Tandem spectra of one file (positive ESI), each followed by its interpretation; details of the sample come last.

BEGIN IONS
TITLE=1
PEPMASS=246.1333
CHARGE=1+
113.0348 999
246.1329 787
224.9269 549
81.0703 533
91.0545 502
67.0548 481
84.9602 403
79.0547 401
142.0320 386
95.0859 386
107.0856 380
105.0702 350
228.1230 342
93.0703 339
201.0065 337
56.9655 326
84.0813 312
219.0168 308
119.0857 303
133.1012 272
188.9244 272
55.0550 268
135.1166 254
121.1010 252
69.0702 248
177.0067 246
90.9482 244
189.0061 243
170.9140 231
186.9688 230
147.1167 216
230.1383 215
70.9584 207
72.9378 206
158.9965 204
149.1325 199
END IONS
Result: Ion formula probably C11H20NO5+. Another ion of the same compound would help confirm this. It comes off at 7.0 min.

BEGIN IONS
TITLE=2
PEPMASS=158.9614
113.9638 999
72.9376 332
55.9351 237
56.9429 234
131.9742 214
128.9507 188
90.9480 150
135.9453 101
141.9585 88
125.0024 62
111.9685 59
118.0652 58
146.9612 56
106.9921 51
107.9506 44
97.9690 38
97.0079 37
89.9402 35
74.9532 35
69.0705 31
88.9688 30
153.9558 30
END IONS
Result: Likely inorganic or metal-containing ion. It comes off at 7.0 min.

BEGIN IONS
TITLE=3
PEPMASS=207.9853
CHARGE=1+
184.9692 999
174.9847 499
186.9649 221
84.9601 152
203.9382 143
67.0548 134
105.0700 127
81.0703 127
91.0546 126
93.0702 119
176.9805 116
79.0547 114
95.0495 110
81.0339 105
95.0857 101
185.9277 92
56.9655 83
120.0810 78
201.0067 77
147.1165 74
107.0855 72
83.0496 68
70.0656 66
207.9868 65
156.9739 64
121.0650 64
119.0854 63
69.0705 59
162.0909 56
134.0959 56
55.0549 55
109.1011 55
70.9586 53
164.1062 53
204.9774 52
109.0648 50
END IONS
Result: Not annotated. It comes off at 7.0 min.

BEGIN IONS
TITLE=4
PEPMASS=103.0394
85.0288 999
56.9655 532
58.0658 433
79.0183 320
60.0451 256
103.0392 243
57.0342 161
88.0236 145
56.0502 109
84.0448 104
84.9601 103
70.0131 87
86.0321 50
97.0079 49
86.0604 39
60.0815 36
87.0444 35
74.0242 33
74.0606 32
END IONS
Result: Likely formula C4H6O3 ([M+H]+, ion C4H7O3+). Some main peaks are unassigned, so the spectrum may be mixed. It comes off at 7.0 min.

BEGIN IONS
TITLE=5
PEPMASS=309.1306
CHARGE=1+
309.1301 999 C12H17N6O4+ (precursor)
95.0858 147 C7H11+
81.0704 146 C6H9+
67.0549 139 C5H7+
84.0448 136 C4H6NO+
76.0221 106
93.0704 97 C7H9+
277.2151 97
55.0550 74 C4H7+
109.1014 73 C8H13+
69.0704 69 C5H9+
71.0861 65 C5H11+
83.0860 62 C6H11+
84.9601 57
57.0705 55 C4H9+
130.0497 53 C5H8NO3+
107.0857 51 C8H11+
179.0479 49
105.0701 47 C8H9+
79.0548 47 C6H7+
97.1013 47 C7H13+
121.1008 45
81.0339 45 C5H5O+
91.0545 44 C7H7+
119.0860 43
162.0217 42
286.9314 40
95.0494 39 C6H7O+
58.9957 20
99.0806 19 C6H11O+
55.9350 18
135.1165 18
133.1014 18
147.1172 17
145.1009 17
161.1320 16
END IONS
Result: Ion formula probably C12H17N6O4+. Another ion of the same compound would help confirm this. It comes off at 7.0 min.

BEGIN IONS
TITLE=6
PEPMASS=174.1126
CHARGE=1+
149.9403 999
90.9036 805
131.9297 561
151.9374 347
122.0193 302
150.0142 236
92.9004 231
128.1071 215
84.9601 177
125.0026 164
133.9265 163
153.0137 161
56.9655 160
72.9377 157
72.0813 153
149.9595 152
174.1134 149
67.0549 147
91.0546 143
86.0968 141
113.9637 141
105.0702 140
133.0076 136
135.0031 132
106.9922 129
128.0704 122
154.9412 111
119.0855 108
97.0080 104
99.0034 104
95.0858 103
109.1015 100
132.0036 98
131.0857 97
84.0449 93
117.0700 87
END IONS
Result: Ion formula probably C8H16NO3+. This spectrum alone may not be enough to confirm it. Some main peaks are unassigned, so the spectrum may be mixed. It comes off at 7.0 min.

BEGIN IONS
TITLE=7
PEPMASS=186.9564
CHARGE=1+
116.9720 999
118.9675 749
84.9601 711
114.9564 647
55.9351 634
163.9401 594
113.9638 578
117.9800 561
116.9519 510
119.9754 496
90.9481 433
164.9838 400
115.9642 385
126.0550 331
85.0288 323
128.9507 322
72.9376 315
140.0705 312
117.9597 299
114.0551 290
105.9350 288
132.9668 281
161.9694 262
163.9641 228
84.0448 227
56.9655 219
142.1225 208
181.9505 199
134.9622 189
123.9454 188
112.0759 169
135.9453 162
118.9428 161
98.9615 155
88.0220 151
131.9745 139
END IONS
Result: Likely inorganic or metal-containing ion. It comes off at 7.0 min.

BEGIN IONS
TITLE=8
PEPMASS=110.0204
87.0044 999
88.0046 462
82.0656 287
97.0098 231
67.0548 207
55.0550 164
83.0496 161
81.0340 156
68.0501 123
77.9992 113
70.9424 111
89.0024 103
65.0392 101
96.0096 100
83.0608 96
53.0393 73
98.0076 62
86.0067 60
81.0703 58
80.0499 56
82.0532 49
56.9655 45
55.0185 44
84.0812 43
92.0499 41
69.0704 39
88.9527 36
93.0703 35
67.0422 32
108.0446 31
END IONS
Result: Likely magnesium adduct ion: MgC2H4N3O+. This scan alone may not settle the call. It comes off at 7.0 min.

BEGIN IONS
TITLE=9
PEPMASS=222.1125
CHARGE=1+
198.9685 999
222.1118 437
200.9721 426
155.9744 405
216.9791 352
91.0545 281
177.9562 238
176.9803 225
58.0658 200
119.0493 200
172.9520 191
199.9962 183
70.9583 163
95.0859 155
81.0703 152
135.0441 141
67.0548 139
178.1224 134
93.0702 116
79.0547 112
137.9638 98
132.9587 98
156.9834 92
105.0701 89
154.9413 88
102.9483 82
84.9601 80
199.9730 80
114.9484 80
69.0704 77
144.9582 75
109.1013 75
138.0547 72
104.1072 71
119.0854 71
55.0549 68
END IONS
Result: Ion formula probably C12H16NO3+. This spectrum alone may not be enough to confirm it. Some main peaks are unassigned, so the spectrum may be mixed. It comes off at 7.1 min.

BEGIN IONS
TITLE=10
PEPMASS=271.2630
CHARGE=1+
271.2628 999 C17H35O2+ (precursor)
84.9601 973
57.0706 590 C4H9+
192.9108 553
248.9001 540
95.0859 436 C7H11+
69.0704 426 C5H9+
67.0548 392 C5H7+
81.0703 317 C6H9+
71.0861 313 C5H11+
55.0549 274 C4H7+
266.9106 258
83.0859 254 C6H11+
174.8997 252
103.0755 240 C5H11O2+
109.1015 228 C8H13+
219.0178 215
56.9655 190
210.9208 183
220.9055 161
93.0704 156 C7H9+
97.1014 151 C7H13+
105.0702 136
85.1016 135 C6H13+
107.0859 115 C8H11+
155.9746 111
102.9705 107
201.0067 107
91.0545 69
86.0969 66
117.0910 65 C6H13O2+
229.9740 64
97.0652 63 C6H9O+
72.9377 63
133.1010 62
155.0009 59
END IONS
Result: Likely formula C17H34O2 ([M+H]+, ion C17H35O2+). Class: Fatty Acyls. It comes off at 7.1 min.
Ranked candidates for C17H34O2 [M+H]+: FA 17:0, CCCCCCCCCCCCCCCCC(=O)O: 0.06 | Methyl hexadecanoate, CCCCCCCCCCCCCCCC(=O)OC: 0.05 | something else: 0.89

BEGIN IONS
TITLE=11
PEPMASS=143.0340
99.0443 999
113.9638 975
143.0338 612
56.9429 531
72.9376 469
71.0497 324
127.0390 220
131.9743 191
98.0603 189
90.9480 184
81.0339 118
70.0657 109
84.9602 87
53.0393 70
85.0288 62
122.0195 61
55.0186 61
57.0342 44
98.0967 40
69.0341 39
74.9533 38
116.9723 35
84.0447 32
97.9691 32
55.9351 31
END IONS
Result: Mass differences fit CO2 to 99.0443. By mass alone: 99.0443 C5H7O2+, 85.0288 C4H5O2+, 81.0339 C5H5O+, 71.0497 C4H7O+, 55.0186 C3H3O+, 53.0393 C4H5+. It comes off at 7.1 min.

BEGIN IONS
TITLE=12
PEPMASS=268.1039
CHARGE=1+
136.0617 999 C5H6N5+
95.0859 211 C7H11+
81.0703 195 C6H9+
57.0706 182 C4H9+
69.0704 167 C5H9+
67.0548 144 C5H7+
244.8851 124
71.0860 123 C5H11+
55.0550 110 C4H7+
93.0704 104 C7H9+
109.1016 96
97.1015 90 C7H13+
83.0860 88 C6H11+
84.9600 85
216.8908 84
268.1018 82 C10H14N5O4+ (precursor)
79.0548 74 C6H7+
245.0465 69
251.2001 66
56.9655 56
91.0546 55 C7H7+
121.1013 53
97.0653 48 C6H9O+
85.1018 48
137.0655 46
219.0178 45
188.8954 45
55.9352 44
123.1168 44
107.0859 42
END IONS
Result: [M+H]+ of C10H13N5O4; probably Adenosine, Nc1ncnc2c1ncn2C1OC(CO)C(O)C1O or a near isomer. This scan alone may not settle the call. It comes off at 7.1 min.
Ranked candidates for C10H13N5O4 [M+H]+: Adenosine, Nc1ncnc2c1ncn2C1OC(CO)C(O)C1O: 0.43 | 2-(6-aminopurin-9-yl)oxane-3,4,5-triol, Nc1ncnc2c1ncn2C1OCC(O)C(O)C1O: 0.03 | something else: 0.54

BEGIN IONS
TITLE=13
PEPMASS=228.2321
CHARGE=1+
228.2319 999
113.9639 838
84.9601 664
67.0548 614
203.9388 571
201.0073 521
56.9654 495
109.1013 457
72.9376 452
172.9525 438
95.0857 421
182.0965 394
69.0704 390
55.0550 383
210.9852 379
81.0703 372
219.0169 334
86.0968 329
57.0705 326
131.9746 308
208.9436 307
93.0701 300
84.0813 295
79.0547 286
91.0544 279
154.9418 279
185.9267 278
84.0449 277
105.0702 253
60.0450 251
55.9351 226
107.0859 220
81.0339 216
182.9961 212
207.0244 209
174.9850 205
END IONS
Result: Ion formula probably C14H30NO+. It comes off at 7.1 min.

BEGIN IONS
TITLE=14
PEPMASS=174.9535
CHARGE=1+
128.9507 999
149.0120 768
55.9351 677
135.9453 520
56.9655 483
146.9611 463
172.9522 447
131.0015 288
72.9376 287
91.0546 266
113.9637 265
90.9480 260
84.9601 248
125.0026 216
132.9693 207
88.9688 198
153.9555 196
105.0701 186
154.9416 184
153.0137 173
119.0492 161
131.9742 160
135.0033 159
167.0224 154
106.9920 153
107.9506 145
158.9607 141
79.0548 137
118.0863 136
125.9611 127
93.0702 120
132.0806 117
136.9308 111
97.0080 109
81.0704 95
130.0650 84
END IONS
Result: Not annotated. It comes off at 7.2 min.

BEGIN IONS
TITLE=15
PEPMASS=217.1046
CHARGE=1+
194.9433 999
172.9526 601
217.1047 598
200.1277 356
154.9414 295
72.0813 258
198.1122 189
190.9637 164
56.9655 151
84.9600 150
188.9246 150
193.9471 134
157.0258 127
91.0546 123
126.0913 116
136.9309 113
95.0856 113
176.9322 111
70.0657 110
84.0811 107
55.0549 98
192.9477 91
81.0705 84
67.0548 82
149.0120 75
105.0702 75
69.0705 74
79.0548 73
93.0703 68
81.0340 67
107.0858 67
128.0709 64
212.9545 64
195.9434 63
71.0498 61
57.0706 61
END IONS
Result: Likely inorganic or metal-containing ion. This scan alone may not settle the call. It comes off at 7.2 min.

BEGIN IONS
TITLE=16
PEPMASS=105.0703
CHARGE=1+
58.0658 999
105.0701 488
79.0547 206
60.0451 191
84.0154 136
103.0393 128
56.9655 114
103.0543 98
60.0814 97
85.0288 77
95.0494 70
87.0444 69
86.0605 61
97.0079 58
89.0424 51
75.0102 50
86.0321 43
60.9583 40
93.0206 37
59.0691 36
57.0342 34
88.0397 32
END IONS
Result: Ion formula C8H9+; adduct and structure open. Possibly formed in the source. Some main peaks are unassigned, so the spectrum may be mixed. It comes off at 7.2 min.

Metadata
Sample origin: Mus musculus
Mass spectrometer: Q Exactive Plus
Strain: C3H/HeJ
Health: acute Chagas disease
Time: 17 days after infection
Treatment: infected, carnitine
Method: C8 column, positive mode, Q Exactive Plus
Material: oesophagus
Title: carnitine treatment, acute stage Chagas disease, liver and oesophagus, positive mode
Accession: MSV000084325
